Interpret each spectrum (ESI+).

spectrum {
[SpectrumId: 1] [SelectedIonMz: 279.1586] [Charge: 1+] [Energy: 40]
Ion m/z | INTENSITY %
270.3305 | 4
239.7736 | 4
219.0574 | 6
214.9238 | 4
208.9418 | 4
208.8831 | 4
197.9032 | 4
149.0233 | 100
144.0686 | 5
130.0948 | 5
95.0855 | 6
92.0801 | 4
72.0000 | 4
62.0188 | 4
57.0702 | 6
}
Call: Ion C16H23O4+, likely [M+H]+ of C16H22O4; structure open. Class: Benzene and substituted derivatives. (p = 0.85). RT = 11.7 min.
Fragment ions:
- 149.0233: C8H5O3+
- 95.0855: C7H11+
- 57.0702: C4H9+
Chance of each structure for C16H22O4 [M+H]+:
- Dibutyl phthalate, CCCCOC(=O)c1ccccc1C(=O)OCCCC 0.34
- Diisobutyl phthalate, CC(C)COC(=O)c1ccccc1C(=O)OCC(C)C 0.09
- Octyl hydrogen phthalate, CCCCCCCCOC(=O)c1ccccc1C(=O)O 0.03
- other 0.54

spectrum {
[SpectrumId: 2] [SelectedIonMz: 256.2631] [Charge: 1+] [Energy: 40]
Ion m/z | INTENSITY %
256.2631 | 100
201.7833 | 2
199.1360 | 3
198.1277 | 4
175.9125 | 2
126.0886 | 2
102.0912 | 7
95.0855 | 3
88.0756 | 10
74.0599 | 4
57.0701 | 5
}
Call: Tentatively Palmitamide, CCCCCCCCCCCCCCCC(N)=O or a related isomer (C16H33NO, [M+H]+). (p = 0.53). RT = 11.7 min.
Fragment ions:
- 256.2631: C16H34NO+ (precursor)
- 102.0912: C5H12NO+
- 95.0855: C7H11+
- 88.0756: C4H10NO+
- 74.0599: C3H8NO+
- 57.0701: C4H9+
Chance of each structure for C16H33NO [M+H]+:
- Palmitamide, CCCCCCCCCCCCCCCC(N)=O 0.53
- other 0.47

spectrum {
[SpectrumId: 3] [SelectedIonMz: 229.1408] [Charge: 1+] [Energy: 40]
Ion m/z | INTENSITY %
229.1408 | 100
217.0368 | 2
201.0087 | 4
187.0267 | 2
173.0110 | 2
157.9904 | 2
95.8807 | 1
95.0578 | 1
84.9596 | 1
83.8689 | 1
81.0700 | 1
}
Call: Best ion formula, uncertain: C10H22NaO4+. This ion alone may not settle the call. RT = 11.8 min

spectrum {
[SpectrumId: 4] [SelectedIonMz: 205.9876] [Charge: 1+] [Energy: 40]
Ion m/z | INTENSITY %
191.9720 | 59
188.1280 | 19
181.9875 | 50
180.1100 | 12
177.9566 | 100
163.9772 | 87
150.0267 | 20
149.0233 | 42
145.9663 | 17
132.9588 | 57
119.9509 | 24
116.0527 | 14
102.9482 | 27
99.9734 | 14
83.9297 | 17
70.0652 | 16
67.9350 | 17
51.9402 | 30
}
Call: Reads as inorganic or metal-containing ion. (p = 0.80). RT = 11.7 min

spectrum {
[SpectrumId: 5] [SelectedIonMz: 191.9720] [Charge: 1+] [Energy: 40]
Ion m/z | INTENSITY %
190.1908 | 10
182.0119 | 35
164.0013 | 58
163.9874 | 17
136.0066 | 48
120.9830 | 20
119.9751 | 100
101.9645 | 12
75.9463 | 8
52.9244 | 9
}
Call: Reads as metal adduct ion. (p = 0.52). RT = 11.7 min

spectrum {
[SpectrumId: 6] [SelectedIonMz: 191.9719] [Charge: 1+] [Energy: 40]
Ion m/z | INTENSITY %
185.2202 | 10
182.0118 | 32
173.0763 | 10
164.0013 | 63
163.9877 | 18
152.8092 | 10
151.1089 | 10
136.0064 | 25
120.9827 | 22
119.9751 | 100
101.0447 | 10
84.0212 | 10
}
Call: Reads as metal adduct ion. (p = 0.52). RT = 11.7 min

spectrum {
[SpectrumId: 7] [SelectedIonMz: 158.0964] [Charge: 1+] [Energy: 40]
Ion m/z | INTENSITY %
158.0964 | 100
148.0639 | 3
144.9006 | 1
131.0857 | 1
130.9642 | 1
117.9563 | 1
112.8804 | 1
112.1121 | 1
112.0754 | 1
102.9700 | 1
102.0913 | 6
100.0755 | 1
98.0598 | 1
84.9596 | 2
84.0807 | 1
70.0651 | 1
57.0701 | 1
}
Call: Mass differences fit HCN to 131.0857. By mass alone: 131.0857 C10H11+. RT = 11.6 min

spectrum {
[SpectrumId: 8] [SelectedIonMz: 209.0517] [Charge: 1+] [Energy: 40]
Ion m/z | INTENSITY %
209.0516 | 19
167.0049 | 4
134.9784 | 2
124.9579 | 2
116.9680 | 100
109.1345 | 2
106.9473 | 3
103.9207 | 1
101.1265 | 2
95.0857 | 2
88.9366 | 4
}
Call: Reads as inorganic or metal-containing ion. (p = 0.80). RT = 11.8 min

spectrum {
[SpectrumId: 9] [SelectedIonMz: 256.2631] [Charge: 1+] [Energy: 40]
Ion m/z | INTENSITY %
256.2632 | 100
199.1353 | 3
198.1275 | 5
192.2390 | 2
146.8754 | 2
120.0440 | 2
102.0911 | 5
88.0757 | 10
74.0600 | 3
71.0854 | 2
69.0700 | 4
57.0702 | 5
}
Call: Tentatively Palmitamide, CCCCCCCCCCCCCCCC(N)=O or a related isomer (C16H33NO, [M+H]+). (p = 0.66). RT = 11.6 min.
Fragment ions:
- 256.2632: C16H34NO+ (precursor)
- 102.0911: C5H12NO+
- 88.0757: C4H10NO+
- 74.0600: C3H8NO+
- 71.0854: C5H11+
- 69.0700: C5H9+
- 57.0702: C4H9+
Chance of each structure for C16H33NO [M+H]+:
- Palmitamide, CCCCCCCCCCCCCCCC(N)=O 0.46
- other 0.54

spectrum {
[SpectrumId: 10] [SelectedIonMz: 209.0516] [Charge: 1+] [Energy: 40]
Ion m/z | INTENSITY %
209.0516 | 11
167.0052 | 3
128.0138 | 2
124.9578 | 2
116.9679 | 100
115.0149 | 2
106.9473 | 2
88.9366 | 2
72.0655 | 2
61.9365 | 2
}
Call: Reads as inorganic or metal-containing ion. (p = 0.80). RT = 11.7 min

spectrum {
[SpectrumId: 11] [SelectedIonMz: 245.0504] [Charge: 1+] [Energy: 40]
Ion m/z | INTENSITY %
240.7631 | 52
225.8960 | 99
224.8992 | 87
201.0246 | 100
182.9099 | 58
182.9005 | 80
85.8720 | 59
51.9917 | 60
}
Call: Reads as inorganic or metal-containing ion. (p = 0.65). RT = 11.7 min

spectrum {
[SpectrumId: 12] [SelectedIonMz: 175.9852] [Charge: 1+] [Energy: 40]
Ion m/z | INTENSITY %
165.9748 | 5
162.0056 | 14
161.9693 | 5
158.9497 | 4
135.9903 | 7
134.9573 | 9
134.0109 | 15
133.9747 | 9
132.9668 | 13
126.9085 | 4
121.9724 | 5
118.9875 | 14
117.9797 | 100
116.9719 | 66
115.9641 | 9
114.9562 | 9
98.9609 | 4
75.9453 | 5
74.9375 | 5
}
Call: Reads as inorganic or metal-containing ion. (p = 0.80). RT = 11.7 min

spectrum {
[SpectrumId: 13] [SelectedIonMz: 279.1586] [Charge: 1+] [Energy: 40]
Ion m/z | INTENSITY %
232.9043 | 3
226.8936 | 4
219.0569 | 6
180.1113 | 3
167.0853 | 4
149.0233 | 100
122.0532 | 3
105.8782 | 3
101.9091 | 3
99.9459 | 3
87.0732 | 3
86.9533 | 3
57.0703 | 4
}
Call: Ion C16H23O4+, likely [M+H]+ of C16H22O4; structure open. A better scan would help confirm this. (p = 0.79). RT = 11.7 min.
Fragment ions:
- 167.0853: C13H11+
- 149.0233: C8H5O3+
Chance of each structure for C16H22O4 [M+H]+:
- Dibutyl phthalate, CCCCOC(=O)c1ccccc1C(=O)OCCCC 0.30
- Diisobutyl phthalate, CC(C)COC(=O)c1ccccc1C(=O)OCC(C)C 0.08
- Octyl hydrogen phthalate, CCCCCCCCOC(=O)c1ccccc1C(=O)O 0.03
- other 0.59

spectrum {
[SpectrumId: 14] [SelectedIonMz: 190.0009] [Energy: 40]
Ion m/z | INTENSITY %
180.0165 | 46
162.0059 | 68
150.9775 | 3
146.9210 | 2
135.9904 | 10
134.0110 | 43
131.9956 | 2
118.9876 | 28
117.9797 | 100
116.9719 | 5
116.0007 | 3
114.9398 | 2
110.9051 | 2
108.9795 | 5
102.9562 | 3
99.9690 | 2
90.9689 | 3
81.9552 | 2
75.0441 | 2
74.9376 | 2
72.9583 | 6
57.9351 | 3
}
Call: Likely nickel adduct ion: NiC5H10NO3+. (p = 0.84). RT = 11.8 min

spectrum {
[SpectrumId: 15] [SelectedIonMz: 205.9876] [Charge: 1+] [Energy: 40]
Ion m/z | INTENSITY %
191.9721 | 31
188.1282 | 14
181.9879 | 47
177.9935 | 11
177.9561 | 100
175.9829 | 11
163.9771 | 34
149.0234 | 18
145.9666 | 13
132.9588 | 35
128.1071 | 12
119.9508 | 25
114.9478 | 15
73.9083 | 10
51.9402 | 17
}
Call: Reads as inorganic or metal-containing ion. (p = 0.80). RT = 11.7 min

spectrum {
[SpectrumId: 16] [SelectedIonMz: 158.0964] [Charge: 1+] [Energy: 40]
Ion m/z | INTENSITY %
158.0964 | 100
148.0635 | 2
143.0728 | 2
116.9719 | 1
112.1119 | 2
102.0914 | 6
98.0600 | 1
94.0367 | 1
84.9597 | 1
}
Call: Not annotated. RT = 11.7 min

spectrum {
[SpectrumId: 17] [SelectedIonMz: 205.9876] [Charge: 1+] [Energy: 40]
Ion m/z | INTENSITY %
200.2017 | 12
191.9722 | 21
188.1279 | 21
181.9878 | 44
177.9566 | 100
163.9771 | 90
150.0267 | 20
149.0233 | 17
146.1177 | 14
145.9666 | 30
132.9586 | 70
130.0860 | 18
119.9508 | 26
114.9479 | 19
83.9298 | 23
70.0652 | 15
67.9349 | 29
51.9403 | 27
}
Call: Reads as inorganic or metal-containing ion. (p = 0.80). RT = 11.6 min

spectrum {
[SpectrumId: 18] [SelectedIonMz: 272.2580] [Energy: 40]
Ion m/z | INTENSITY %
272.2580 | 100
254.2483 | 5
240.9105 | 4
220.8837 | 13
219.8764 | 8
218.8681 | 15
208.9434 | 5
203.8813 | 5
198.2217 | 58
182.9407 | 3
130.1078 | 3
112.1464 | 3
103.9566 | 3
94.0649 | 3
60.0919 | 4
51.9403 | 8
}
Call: Ion C16H34NO2+, likely [M+H]+ of C16H33NO2; structure open. (p = 0.87). RT = 11.8 min.
Fragment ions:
- 272.2580: C16H34NO2+ (precursor)
- 254.2483: C16H32NO+ (H2O lost)
- 198.2217: C13H28N+ (C3H6O2 lost)
- 94.0649: C6H8N+
Chance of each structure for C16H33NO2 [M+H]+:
- 3-(dodecylamino)-2-methylpropanoic acid, CCCCCCCCCCCCNCC(C)C(=O)O 0.10
- other 0.90

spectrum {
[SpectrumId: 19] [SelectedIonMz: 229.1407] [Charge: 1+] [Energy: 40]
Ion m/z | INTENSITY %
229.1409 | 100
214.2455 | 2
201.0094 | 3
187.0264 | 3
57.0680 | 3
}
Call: Best ion formula, uncertain: C10H22NaO4+. RT = 11.6 min

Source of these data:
Species: Homo sapiens
Instrument: Thermo Q Exactive HF-X Orbitrap
Sample: material: monocytes (cultured cells); method: reversed phase C18, positive mode; treatment: beta-glucan; sample source: Cultured cells
Data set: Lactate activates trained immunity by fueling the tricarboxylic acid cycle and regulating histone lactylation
